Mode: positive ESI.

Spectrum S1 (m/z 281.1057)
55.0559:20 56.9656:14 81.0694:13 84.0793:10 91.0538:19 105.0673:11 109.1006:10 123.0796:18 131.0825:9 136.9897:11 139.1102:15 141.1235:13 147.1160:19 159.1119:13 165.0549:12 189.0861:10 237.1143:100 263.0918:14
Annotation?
Neutral losses: CO2 to 237.1143. Formula candidates: C14H18ClN2O2+ (score 0.52, explains 63%). If right, neutral C14H17ClN2O2, [M+H]+. If C14H18ClN2O2+: peaks explained: 237.1143 C13H18ClN2+, 159.1119 C7H15N2O2+, 147.1160 C11H15+, 131.0825 C5H11N2O2+, 123.0796 C8H11O+, 109.1006 C8H13+, 91.0538 C7H7+, 81.0694 C6H9+. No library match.

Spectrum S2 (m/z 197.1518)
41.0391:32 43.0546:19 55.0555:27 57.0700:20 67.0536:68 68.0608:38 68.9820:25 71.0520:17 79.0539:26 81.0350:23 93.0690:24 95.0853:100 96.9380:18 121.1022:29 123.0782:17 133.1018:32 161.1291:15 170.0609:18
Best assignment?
Low-mass fragments fit 121.1022 C9H13+, 95.0853 C7H11+, 79.0539 C6H7+, 67.0536 C5H7+, 57.0700 C4H9+, 43.0546 C3H7+. Formula: undetermined. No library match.

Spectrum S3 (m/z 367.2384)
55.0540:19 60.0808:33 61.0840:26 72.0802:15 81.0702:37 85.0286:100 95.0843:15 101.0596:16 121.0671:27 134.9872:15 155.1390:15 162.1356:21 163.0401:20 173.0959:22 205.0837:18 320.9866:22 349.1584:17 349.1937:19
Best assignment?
Low-mass fragments fit 85.0286 C4H5O2+, 81.0702 C6H9+, 72.0802 C4H10N+, 60.0808 C3H10N+, 55.0540 C4H7+. Often a marker: 85.0286 (the acylcarnitine marker); isomers are possible. Formula candidates: C23H31N2O2+ (score 0.28, explains 54%). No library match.

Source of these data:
Sample origin: Homo sapiens
Instrument: 6545 Q-TOF LC/MS
Study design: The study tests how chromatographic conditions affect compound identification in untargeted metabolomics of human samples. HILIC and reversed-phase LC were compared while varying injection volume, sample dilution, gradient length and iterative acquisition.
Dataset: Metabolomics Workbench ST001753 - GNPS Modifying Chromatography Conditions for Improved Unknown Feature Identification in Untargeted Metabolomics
